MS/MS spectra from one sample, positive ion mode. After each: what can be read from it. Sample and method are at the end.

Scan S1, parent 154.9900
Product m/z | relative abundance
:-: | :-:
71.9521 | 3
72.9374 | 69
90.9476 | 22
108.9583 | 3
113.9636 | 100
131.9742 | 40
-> Reads as inorganic or metal-containing ion. (p = 0.80). Elutes at 289 s.

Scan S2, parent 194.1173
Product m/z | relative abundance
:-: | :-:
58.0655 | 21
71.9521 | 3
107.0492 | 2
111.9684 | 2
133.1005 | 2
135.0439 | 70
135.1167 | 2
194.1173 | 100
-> [M]+ of C11H16NO2; best candidate, uncertain: (4-carboxyphenyl)methyl-trimethylazanium, C[N+](C)(C)Cc1ccc(C(=O)O)cc1. (p = 0.58). Elutes at 293 s.
Peak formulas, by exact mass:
- 194.1173 C11H16NO2+ (precursor)
- 135.0439 C8H7O2+ loss of C3H9N
- 58.0655 C3H8N+
Chance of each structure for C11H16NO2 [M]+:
- (4-carboxyphenyl)methyl-trimethylazanium, C[N+](C)(C)Cc1ccc(C(=O)O)cc1 (58%)
- (3-carboxyphenyl)methyl-trimethylazanium, C[N+](C)(C)Cc1cccc(C(=O)O)c1 (6%)
- other (36%)

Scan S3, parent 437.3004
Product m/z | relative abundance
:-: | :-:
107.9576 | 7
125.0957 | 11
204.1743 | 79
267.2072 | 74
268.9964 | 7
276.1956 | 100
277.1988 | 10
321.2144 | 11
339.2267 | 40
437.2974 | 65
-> Formula candidates: C24H41N2O5+, score 0.83. Top candidate: [M+H]+ of C24H40N2O5. Under C24H41N2O5+: assigned ions: 339.2267 C18H31N2O4+, 276.1956 C17H26NO2+, 267.2072 C15H27N2O2+, 204.1743 C14H22N+, 125.0957 C8H13O+. Elutes at 297 s.

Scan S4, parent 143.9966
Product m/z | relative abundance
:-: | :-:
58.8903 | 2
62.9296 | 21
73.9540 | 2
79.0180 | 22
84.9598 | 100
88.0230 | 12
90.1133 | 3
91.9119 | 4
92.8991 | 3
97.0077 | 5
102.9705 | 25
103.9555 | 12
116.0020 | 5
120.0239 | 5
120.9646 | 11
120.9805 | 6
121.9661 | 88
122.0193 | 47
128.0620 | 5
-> Reads as inorganic or metal-containing ion. This scan alone may not settle the call. (p = 0.78). Elutes at 301 s.

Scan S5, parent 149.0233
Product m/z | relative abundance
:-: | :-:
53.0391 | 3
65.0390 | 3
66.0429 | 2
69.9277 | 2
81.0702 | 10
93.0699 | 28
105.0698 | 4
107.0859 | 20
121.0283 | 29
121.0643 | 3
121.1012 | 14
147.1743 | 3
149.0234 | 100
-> Ion formula C8H5O3+; adduct and structure open. Elutes at 301 s.

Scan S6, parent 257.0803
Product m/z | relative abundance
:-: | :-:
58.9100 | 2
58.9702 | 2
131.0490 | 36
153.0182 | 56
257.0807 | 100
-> Tentatively Pinocembrin, O=C1CC(c2ccccc2)Oc2cc(O)cc(O)c21 or a related isomer (C15H12O4, [M+H]+). (p = 0.57). Elutes at 303 s.
Peak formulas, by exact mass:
- 257.0807 C15H13O4+ (precursor)
- 153.0182 C7H5O4+
- 131.0490 C9H7O+
Chance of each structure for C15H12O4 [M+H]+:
- Pinocembrin, O=C1CC(c2ccccc2)Oc2cc(O)cc(O)c21 (44%)
- Pinocembrin chalcone, O=C(C=Cc1ccccc1)c1c(O)cc(O)cc1O (12%)
- 3-phenyl-1-(2,3,4-trihydroxyphenyl)prop-2-en-1-one, O=C(C=Cc1ccccc1)c1ccc(O)c(O)c1O (4%)
- other (40%)

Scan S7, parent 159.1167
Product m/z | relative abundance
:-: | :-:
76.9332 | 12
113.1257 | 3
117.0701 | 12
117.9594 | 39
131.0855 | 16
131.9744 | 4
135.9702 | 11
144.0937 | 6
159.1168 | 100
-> Ion formula C12H15+; adduct and structure open. This scan alone may not settle the call. Elutes at 311 s.

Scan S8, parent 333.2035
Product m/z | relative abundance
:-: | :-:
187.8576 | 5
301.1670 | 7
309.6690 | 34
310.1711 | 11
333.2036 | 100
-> Best ion formula, uncertain: C18H30NaO4+. This scan alone may not settle the call. Elutes at 311 s.

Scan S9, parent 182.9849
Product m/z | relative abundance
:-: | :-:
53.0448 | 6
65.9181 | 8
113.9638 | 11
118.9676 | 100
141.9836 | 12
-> Reads as inorganic or metal-containing ion. (p = 0.65). Elutes at 312 s.

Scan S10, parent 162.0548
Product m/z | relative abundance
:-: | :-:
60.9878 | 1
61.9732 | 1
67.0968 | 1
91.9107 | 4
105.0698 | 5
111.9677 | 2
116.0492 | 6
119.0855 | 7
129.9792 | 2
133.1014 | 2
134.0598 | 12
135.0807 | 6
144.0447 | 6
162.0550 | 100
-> Likely formula C9H7NO2 ([M+H]+, ion C9H8NO2+). Elutes at 313 s.

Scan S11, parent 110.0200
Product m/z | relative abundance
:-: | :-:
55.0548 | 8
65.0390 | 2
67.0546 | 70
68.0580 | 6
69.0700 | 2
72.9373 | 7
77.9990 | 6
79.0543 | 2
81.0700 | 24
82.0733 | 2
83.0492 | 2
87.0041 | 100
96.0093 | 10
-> Reads as magnesium adduct ion (MgC2H4N3O+). This scan alone may not settle the call. (p = 0.90). Elutes at 316 s.

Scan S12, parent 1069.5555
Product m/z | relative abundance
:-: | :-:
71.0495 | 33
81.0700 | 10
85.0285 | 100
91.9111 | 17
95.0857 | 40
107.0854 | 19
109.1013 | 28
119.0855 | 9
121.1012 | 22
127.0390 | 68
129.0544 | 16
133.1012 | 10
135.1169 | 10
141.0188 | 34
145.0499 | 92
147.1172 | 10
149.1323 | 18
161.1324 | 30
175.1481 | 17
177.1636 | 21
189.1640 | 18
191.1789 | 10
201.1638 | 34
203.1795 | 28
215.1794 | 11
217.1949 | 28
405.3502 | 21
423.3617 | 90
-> [M+H]+ of C54H84O21; probably Soyasaponin bg, CC1=C(O)C(=O)CC(OC2CC(C)(C)CC3C4=CCC5C6(C)CCC(OC7OC(C(=O)O)C(O)C(O)C7OC7OC(CO)C(O)C(O)C7OC7OC(C)C(O)C(O)C7O)C(C)(CO)C6CCC5(C)C4(C)CCC23C)O1 or a near isomer. (p = 0.90). Elutes at 317 s.
Peak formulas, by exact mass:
- 423.3617 C30H47O+
- 405.3502 C30H45+
- 217.1949 C16H25+
- 215.1794 C16H23+
- 203.1795 C15H23+
- 201.1638 C15H21+
- 191.1789 C14H23+
- 189.1640 C14H21+
- 177.1636 C13H21+
- 175.1481 C13H19+
- 161.1324 C12H17+
- 149.1323 C11H17+
- 147.1172 C11H15+
- 145.0499 C6H9O4+
- 141.0188 C6H5O4+
- 135.1169 C10H15+
- 133.1012 C10H13+
- 129.0544 C6H9O3+
- 127.0390 C6H7O3+
- 121.1012 C9H13+
- 119.0855 C9H11+
- 109.1013 C8H13+
- 107.0854 C8H11+
- 95.0857 C7H11+
- 85.0285 C4H5O2+
- 81.0700 C6H9+
- 71.0495 C4H7O+
Chance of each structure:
- Soyasaponin bg, CC1=C(O)C(=O)CC(OC2CC(C)(C)CC3C4=CCC5C6(C)CCC(OC7OC(C(=O)O)C(O)C(O)C7OC7OC(CO)C(O)C(O)C7OC7OC(C)C(O)C(O)C7O)C(C)(CO)C6CCC5(C)C4(C)CCC23C)O1 as [M+H]+ (21%)
- Primulic acid, CC1OC(OC2C(OC3CCC4(C)C(CCC5(C)C4CC=C4C6CC(C)(C)CCC6(CO)C(O)CC45C)C3(C)C)OC(C(=O)O)C(OC3OC(COC4OC(CO)C(O)C(O)C4O)C(O)C(O)C3O)C2O)C(O)C(O)C1O as [M+H-2H2O]+ (3%)
- other (76%)

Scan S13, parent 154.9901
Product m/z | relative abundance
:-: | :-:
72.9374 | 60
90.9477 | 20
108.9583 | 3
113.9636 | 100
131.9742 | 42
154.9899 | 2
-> Reads as inorganic or metal-containing ion. (p = 0.80). Elutes at 320 s.

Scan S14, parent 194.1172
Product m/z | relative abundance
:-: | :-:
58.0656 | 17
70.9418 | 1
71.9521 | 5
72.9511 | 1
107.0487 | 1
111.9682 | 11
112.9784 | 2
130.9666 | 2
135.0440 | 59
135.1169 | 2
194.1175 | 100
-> [M]+ of C11H16NO2; best candidate, uncertain: (4-carboxyphenyl)methyl-trimethylazanium, C[N+](C)(C)Cc1ccc(C(=O)O)cc1. (p = 0.57). Elutes at 324 s.
Peak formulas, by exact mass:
- 194.1175 C11H16NO2+ (precursor)
- 135.0440 C8H7O2+ loss of C3H9N
- 58.0656 C3H8N+
Chance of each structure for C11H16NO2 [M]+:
- (4-carboxyphenyl)methyl-trimethylazanium, C[N+](C)(C)Cc1ccc(C(=O)O)cc1 (57%)
- (3-carboxyphenyl)methyl-trimethylazanium, C[N+](C)(C)Cc1cccc(C(=O)O)c1 (6%)
- other (37%)

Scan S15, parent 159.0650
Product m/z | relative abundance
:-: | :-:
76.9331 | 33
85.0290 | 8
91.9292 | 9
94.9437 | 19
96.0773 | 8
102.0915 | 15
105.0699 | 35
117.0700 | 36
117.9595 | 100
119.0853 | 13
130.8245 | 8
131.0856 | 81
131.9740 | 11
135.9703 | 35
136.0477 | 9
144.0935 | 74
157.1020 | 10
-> Reads as inorganic or metal-containing ion. This scan alone may not settle the call. (p = 0.78). Elutes at 326 s.

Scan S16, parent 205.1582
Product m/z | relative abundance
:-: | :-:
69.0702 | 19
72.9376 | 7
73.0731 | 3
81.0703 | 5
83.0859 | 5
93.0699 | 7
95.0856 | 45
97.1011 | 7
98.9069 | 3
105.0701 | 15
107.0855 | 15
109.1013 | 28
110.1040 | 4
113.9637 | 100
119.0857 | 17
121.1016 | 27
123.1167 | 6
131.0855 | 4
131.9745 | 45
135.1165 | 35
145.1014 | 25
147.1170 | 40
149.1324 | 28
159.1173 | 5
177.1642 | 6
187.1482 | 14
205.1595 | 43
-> Ion formula C14H21O+; adduct and structure open. (p = 0.99). Elutes at 326 s.
Peak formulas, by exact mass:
- 205.1595 C14H21O+ (precursor)
- 187.1482 C14H19+ loss of H2O
- 177.1642 C13H21+ loss of CO
- 159.1173 C12H15+ loss of C2H6O
- 149.1324 C11H17+ loss of C3H4O
- 147.1170 C11H15+ loss of C3H6O
- 145.1014 C11H13+ loss of C3H8O
- 135.1165 C10H15+ loss of C4H6O
- 131.0855 C10H11+ loss of C4H10O
- 123.1167 C9H15+ loss of C5H6O
- 121.1016 C9H13+ loss of C5H8O
- 119.0857 C9H11+ loss of C5H10O
- 109.1013 C8H13+ loss of C6H8O
- 107.0855 C8H11+ loss of C6H10O
- 105.0701 C8H9+
- 97.1011 C7H13+
- 95.0856 C7H11+
- 93.0699 C7H9+
- 83.0859 C6H11+
- 81.0703 C6H9+
- 69.0702 C5H9+
Chance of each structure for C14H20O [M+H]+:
- 2-Benzylidene-1-heptanol, CCCCCC(=Cc1ccccc1)CO (12%)
- other (88%)

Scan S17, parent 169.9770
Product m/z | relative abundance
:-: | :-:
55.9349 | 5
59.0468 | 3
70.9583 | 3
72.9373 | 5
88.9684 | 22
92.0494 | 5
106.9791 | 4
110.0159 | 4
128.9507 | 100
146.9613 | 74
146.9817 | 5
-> Reads as inorganic or metal-containing ion. (p = 0.80). Elutes at 331 s.

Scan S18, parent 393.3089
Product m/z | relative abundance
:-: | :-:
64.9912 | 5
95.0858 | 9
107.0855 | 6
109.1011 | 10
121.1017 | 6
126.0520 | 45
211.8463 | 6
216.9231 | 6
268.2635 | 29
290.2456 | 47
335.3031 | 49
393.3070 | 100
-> [M+Na]+ of C21H42N2O3; probably Myristamidopropyl betaine, CCCCCCCCCCCCCC(=O)NCCC[N+](C)(C)CC(=O)[O-] or a near isomer. Likely class: Carboxylic acids and derivatives. (p = 0.72). Elutes at 331 s.
Peak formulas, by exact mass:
- 393.3070 C21H42N2NaO3+ (precursor)
- 335.3031 C19H40N2NaO+ loss of C2H2O2
- 290.2456 C17H33NNaO+
- 268.2635 C17H34NO+
- 126.0520 C4H9NNaO2+
- 121.1017 C9H13+
- 109.1011 C8H13+
- 107.0855 C8H11+
- 95.0858 C7H11+
Chance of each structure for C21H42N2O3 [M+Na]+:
- Myristamidopropyl betaine, CCCCCCCCCCCCCC(=O)NCCC[N+](C)(C)CC(=O)[O-] (72%)
- other (28%)

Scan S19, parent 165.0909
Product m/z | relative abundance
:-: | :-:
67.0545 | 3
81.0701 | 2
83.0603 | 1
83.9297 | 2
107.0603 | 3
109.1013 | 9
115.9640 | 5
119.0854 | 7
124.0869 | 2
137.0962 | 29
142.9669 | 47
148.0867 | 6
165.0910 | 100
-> Ion formula C10H13O2+; adduct and structure open. Elutes at 331 s.

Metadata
Source: Mus musculus
MS platform: Q Exactive
This injection: setting: chronic disruption of rhythms; treatment: vehicle (borate-buffered saline); time: day 62; strain: C57BL/6N; method: C18 reverse phase, positive mode, Q Exactive; material: feces; latitude and longitude as deposited: 40.10 N, 107.25 W; social defeat: SHC
Project: ONR Primary - Stool
MassIVE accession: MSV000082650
